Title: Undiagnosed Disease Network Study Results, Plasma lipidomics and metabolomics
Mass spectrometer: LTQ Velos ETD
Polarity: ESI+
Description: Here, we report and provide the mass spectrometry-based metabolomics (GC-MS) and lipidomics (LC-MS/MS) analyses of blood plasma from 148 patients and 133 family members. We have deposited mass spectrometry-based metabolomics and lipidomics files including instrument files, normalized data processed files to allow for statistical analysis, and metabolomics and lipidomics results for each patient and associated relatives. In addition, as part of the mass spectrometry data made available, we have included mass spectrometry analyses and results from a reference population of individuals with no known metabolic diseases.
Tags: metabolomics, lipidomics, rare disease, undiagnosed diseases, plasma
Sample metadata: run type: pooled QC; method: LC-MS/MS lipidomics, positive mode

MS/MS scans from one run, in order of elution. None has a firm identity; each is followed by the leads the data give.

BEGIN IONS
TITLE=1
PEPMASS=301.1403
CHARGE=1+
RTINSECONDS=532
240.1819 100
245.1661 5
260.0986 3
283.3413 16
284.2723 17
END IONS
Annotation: Tentative composition C16H22NaO4+. This scan alone may not settle the call. Some main peaks are unassigned, so the spectrum may be mixed.

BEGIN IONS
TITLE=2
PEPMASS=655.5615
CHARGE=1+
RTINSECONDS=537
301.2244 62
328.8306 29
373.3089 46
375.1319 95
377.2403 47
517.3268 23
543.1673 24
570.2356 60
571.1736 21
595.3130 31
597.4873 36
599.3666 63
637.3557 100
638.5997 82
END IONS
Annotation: Tentative composition C38H75N2O6+. This scan alone may not settle the call.

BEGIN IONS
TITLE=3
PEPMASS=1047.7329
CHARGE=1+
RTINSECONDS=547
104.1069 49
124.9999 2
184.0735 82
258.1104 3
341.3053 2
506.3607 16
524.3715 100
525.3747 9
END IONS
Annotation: The ion is C52H109N2O14P2+. Class: Glycerophospholipids. Confidence 0.99.
Peaks: 506.3607 C26H53NO6P+; 184.0735 C5H15NO4P+; 104.1069 C5H14NO+

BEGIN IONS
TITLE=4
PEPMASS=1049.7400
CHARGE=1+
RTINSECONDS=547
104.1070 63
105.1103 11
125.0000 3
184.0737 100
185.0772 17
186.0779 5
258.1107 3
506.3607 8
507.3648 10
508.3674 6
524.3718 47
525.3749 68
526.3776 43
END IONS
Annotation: The ion is C52H109N2O14P2+. What was isolated is the M+2 isotope of that ion.

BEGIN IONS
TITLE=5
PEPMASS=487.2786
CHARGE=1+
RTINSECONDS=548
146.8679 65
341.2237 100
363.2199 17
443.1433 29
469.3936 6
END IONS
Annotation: Tentative composition C23H45NaO7P+. This scan alone may not settle the call.

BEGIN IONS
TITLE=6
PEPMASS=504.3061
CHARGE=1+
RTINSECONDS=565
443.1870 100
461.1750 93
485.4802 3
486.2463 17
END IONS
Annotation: The ion is C23H48NNaO7P+. This scan alone may not settle the call. Some main peaks are unassigned, so the spectrum may be mixed.

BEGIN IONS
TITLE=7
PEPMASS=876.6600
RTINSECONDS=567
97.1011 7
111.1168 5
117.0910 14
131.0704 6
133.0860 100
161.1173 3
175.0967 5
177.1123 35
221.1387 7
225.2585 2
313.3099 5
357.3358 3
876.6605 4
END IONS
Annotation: C44H94NO15+; most likely C44H90O15 as [M+NH4]+. No structure assigned. Class: Organooxygen compounds. Confidence 0.84.
Peaks: 876.6605 C44H94NO15+ (precursor); 313.3099 C20H41O2+; 221.1387 C10H21O5+; 177.1123 C8H17O4+; 175.0967 C8H15O4+; 133.0860 C6H13O3+; 131.0704 C6H11O3+; 117.0910 C6H13O2+; 111.1168 C8H15+; 97.1011 C7H13+
Candidates for C44H90O15 [M+NH4]+, with the chance of each: 0.48 CCCCCCCCCCCCCCCCOCCOCCOCCOCCOCCOCCOCCOCCOCCOCCOCCOCCOCCOCCO; 0.52 other

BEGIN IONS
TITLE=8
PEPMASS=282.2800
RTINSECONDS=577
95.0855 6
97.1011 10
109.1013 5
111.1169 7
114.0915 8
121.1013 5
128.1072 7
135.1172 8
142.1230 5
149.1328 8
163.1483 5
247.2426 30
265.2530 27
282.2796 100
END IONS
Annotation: A weak lead: FA 18:1 amide, C18H35NO, [M+H]+. Confidence 0.50.
Peaks: 282.2796 C18H36NO+ (precursor); 265.2530 C18H33O+; 247.2426 C18H31+; 149.1328 C11H17+; 142.1230 C8H16NO+; 135.1172 C10H15+; 128.1072 C7H14NO+; 121.1013 C9H13+; 114.0915 C6H12NO+; 111.1169 C8H15+; 109.1013 C8H13+; 97.1011 C7H13+; 95.0855 C7H11+

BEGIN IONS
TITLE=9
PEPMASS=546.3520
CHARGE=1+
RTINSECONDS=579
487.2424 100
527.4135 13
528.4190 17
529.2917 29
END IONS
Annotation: Tentative composition C26H54NNaO7P+. This scan alone may not settle the call. Some main peaks are unassigned, so the spectrum may be mixed.

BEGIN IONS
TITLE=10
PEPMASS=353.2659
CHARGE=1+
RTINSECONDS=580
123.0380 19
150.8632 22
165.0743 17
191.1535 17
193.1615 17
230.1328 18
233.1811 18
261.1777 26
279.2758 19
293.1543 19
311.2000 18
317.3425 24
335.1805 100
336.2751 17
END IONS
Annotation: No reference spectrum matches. No confident formula.

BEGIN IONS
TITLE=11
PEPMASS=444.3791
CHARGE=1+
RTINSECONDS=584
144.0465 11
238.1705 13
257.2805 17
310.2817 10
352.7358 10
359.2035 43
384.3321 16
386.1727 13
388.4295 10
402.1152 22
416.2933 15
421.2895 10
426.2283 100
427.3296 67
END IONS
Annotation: Tentative composition C24H50N3O4+. This scan alone may not settle the call. Some main peaks are unassigned, so the spectrum may be mixed.

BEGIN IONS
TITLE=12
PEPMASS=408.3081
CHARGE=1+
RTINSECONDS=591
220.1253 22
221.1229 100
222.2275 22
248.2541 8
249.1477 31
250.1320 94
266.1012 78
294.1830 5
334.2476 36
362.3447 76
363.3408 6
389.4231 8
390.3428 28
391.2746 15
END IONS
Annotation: The ion is C22H43NNaO4+. This ion alone may not settle the call. Some main peaks are unassigned, so the spectrum may be mixed.

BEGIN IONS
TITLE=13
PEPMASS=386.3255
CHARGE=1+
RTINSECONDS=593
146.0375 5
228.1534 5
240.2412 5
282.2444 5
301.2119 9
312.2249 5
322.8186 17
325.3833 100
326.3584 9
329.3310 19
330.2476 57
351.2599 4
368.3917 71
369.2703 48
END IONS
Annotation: Tentative composition C22H44NO4+. Some main peaks are unassigned, so the spectrum may be mixed.

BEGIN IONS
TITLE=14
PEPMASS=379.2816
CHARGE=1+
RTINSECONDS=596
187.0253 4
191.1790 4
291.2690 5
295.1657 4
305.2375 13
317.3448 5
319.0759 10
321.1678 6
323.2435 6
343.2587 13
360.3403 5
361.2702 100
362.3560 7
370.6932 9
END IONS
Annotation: Probably MG 18:1, C21H40O4, as [M+Na]+. This ion alone may not settle the call. Confidence 0.78.
Peaks: 361.2702 C21H38NaO3+; 291.2690 C20H35O+

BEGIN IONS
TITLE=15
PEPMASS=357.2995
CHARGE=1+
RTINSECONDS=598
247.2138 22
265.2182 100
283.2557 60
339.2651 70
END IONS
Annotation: The ion is C21H41O4+. This scan alone may not settle the call. Some main peaks are unassigned, so the spectrum may be mixed.
